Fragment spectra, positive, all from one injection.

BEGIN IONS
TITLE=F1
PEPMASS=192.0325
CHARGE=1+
58.995 100 C2H3S+
100.021 61 C4H6NS+ loss of C2H4O4
88.039 44 C3H6NO2+
42.034 43 C2H4N+
146.027 38 C5H8NO2S+ loss of CH2O2
86.990 18 C3H3OS+
105.000 11 C3H5O2S+ loss of C3H5NO2
56.049 4 C3H6N+
43.018 4
76.021 3
73.010 3
44.979 2
101.005 2
END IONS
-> [M+H]+ of C6H9NO4S; best candidate, uncertain: 2-methyl-1,3-thiazolidine-2,4-dicarboxylic acid, CC1(C(=O)O)NC(C(=O)O)CS1. Likely class: Carboxylic acids and derivatives. Elutes at 1.4 min. Collision energy 35.
Chance of each structure for C6H9NO4S [M+H]+: 2-methyl-1,3-thiazolidine-2,4-dicarboxylic acid, CC1(C(=O)O)NC(C(=O)O)CS1, p=0.59; 2-(carboxymethyl)-1,3-thiazolidine-4-carboxylic acid, O=C(O)CC1NC(C(=O)O)CS1, p=0.06; thiomorpholine-3,5-dicarboxylic acid, O=C(O)C1CSCC(C(=O)O)N1, p=0.06; thiomorpholine-2,5-dicarboxylic acid, O=C(O)C1CSC(C(=O)O)CN1, p=0.05; 2-methyl-1,3-thiazolidine-2,5-dicarboxylic acid, CC1(C(=O)O)NCC(C(=O)O)S1, p=0.04; something else, p=0.20

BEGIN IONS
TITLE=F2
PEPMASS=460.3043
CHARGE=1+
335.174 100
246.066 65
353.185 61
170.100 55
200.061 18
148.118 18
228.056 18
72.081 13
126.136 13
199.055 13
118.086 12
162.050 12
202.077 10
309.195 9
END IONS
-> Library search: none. No confident formula. Elutes at 1.4 min. Collision energy 35.

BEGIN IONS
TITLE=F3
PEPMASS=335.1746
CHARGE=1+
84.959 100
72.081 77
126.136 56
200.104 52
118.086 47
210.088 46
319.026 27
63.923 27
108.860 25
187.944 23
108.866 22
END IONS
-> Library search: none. No confident formula. Elutes at 1.4 min. Collision energy 35.

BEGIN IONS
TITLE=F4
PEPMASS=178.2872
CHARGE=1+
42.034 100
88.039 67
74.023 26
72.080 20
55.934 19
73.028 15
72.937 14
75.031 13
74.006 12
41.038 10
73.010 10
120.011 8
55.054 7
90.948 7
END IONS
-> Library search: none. No confident formula. Elutes at 1.4 min. Collision energy 35.

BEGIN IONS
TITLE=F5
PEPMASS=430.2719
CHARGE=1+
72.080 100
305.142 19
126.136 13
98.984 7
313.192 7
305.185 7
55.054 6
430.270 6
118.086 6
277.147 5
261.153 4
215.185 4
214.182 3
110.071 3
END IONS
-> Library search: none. Tentative formulas, best first: C22H41NO5P+, score 0.52. If right, neutral C22H40NO5P, [M+H]+. If C22H41NO5P+: assigned ions: 313.192 C17H30O3P+, 118.086 C5H12NO2+, 98.984 H4O4P+, 72.080 C4H10N+, 55.054 C4H7+. Elutes at 1.4 min. Collision energy 35.

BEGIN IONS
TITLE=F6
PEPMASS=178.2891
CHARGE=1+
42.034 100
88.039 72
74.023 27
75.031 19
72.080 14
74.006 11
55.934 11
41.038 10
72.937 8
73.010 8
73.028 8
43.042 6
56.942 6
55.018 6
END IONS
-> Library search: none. No confident formula. Elutes at 1.4 min. Collision energy 35.

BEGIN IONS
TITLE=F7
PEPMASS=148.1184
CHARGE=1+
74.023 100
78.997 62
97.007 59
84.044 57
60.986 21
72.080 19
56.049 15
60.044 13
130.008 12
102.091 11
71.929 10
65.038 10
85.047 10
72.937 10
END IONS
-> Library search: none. No confident formula. Elutes at 1.4 min. Collision energy 35.

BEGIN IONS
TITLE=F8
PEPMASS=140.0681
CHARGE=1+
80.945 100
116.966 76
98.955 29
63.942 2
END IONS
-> Ion formula C5H11NNaO2+; adduct and structure open. Another ion of the same compound would help confirm this. Much of the strong signal is not assigned to this ion. The spectrum may be mixed. Elutes at 1.4 min. Collision energy 35.

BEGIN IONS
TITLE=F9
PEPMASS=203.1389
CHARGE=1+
100.075 100 C5H10NO+
126.091 7 C7H12NO+ loss of C2H7NO2
72.044 4
58.065 3
98.060 3
203.138 3 C9H19N2O3+ precursor
43.018 3
70.065 2
END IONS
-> Tentatively N-Acetylisoputreanine, CC(=O)NCCCNCCCC(=O)O or a related isomer (C9H18N2O3, [M+H]+). Likely class: Carboxylic acids and derivatives. The spectrum may be mixed. Elutes at 1.4 min. Collision energy 35.
Chance of each structure for C9H18N2O3 [M+H]+: N-Acetylisoputreanine, CC(=O)NCCCNCCCC(=O)O, p=0.39; something else, p=0.61

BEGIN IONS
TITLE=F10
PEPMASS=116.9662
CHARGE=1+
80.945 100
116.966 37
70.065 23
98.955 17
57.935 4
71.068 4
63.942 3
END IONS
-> Likely inorganic or metal-containing ion. Elutes at 1.4 min. Collision energy 35.

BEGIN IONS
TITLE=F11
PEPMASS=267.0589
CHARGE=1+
267.058 100 C9H12N2NaO6+ precursor
45.033 20 C2H5O+
73.028 17 C3H5O2+
89.060 10 C4H9O2+
95.085 7 C7H11+
133.086 6
231.767 5
129.082 4
68.982 4
END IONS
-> [M+Na]+ of C9H12N2O6; best candidate, uncertain: Pseudouridine, O=c1[nH]cc(C2OC(CO)C(O)C2O)c(=O)[nH]1. Another ion of the same compound would help confirm this. Elutes at 1.4 min. Collision energy 35.

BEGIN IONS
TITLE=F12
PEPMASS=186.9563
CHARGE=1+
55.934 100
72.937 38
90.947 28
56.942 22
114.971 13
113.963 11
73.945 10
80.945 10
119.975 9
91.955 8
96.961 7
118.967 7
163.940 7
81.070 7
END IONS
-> Likely inorganic or metal-containing ion. Elutes at 1.5 min. Collision energy 35.

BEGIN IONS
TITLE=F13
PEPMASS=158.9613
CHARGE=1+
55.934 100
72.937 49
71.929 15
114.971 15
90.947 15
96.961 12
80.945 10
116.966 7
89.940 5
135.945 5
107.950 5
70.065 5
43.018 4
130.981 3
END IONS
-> Likely inorganic or metal-containing ion. Elutes at 1.5 min. Collision energy 35.

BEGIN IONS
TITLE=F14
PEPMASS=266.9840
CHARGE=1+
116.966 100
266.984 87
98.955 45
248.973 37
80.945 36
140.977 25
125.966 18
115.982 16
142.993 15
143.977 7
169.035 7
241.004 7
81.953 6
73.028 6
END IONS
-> Likely inorganic or metal-containing ion. Elutes at 1.5 min. Collision energy 35.

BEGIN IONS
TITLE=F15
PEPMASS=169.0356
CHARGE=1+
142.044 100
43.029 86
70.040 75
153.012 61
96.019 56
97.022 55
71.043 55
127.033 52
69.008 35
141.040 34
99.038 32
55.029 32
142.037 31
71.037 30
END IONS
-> Ion formula C5H5N4O3+; adduct and structure open. Elutes at 1.5 min. Collision energy 35.

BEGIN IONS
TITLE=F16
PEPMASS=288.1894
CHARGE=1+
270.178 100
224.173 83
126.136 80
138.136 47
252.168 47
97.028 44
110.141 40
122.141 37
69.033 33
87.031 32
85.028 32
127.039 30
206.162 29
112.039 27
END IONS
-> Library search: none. No confident formula. Losses from the precursor: H2O to 270.178, 2 H2O to 252.168, CH2O2 + H2O to 224.173, C6H10O5 to 126.136. Elutes at 1.5 min. Collision energy 35.

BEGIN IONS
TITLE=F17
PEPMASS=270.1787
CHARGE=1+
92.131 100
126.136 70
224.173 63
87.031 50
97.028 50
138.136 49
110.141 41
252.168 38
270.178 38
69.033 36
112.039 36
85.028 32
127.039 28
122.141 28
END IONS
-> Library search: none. No confident formula. Losses from the precursor: H2O to 252.168, CH2O2 to 224.173, C5H8O4 to 138.136. Elutes at 1.5 min. Collision energy 35.

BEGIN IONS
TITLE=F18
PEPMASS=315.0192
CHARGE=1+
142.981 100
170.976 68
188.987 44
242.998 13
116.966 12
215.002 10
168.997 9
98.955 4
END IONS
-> Likely inorganic or metal-containing ion. Elutes at 1.5 min. Collision energy 35.

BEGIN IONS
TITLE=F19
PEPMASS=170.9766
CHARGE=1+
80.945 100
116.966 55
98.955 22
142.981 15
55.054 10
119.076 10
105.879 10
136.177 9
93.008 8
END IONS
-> Likely inorganic or metal-containing ion. Elutes at 1.5 min. Collision energy 35.

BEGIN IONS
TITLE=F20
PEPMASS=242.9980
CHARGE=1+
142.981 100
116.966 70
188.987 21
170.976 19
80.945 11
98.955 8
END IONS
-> Likely inorganic or metal-containing ion. Elutes at 1.5 min. Collision energy 35.

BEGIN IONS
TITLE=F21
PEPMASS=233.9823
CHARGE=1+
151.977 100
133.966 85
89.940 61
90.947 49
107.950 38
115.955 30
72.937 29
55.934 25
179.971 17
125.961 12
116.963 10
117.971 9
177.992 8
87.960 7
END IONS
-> Likely inorganic or metal-containing ion. Elutes at 1.5 min. Collision energy 35.

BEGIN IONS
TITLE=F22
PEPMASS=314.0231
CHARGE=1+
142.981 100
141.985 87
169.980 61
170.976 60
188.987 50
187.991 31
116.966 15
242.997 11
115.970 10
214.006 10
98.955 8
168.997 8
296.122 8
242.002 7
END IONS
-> Likely inorganic or metal-containing ion. Elutes at 1.5 min. Collision energy 35.

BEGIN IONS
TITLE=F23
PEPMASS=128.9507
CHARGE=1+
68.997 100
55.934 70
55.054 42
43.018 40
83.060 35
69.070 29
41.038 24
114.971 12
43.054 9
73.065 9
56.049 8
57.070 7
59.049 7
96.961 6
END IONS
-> Best ion formula, uncertain: C2H3Cl2O2+. The call may need more than this one scan. Much of the strong signal is not assigned to this ion. Elutes at 1.6 min. Collision energy 35.

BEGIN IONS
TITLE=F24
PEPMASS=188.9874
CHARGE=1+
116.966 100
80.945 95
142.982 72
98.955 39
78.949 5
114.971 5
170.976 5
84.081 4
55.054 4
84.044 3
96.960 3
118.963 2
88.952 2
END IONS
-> Likely inorganic or metal-containing ion. Elutes at 1.6 min. Collision energy 35.

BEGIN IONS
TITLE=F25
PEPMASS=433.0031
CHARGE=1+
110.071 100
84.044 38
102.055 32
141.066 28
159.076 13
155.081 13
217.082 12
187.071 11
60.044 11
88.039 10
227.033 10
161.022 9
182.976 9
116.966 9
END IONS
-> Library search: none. No confident formula. Elutes at 1.6 min. Collision energy 35.

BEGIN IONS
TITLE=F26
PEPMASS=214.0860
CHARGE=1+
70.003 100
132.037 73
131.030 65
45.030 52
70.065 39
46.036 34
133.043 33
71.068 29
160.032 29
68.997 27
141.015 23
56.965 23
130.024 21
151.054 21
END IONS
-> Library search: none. No confident formula. Elutes at 1.6 min. Collision energy 35.

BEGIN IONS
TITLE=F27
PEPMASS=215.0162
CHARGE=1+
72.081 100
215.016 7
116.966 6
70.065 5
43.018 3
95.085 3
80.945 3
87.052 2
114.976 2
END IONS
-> Ion formula C6H8NaO7+; adduct and structure open. Another ion of the same compound would help confirm this. Much of the strong signal is not assigned to this ion. Elutes at 1.6 min. Collision energy 35.

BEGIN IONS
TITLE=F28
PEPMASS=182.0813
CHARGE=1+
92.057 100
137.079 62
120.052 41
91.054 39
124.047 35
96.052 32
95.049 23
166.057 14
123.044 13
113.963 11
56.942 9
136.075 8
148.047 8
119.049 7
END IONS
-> Ion formula C9H12NO3+; adduct and structure open. Much of the strong signal is not assigned to this ion. Elutes at 1.7 min. Collision energy 35.

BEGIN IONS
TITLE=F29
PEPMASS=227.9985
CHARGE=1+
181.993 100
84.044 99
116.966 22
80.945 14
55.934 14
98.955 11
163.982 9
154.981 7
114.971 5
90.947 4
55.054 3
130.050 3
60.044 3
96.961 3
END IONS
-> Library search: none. No confident formula. Losses from the precursor: CH2O2 to 181.993, C5H7NO3 to 98.955. Elutes at 1.7 min. Collision energy 35.

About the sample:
Organism or sample type: Homo sapiens
Instrument: Thermo Orbitrap Fusion Lumos Tribrid
Time: day 28 after CAR T infusion
Treatment: CD19 CAR T cell therapy
Material: bone marrow serum
Clinical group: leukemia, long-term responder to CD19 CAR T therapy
Method: reversed-phase positive
Run details: sample source: Bone marrow serum
Data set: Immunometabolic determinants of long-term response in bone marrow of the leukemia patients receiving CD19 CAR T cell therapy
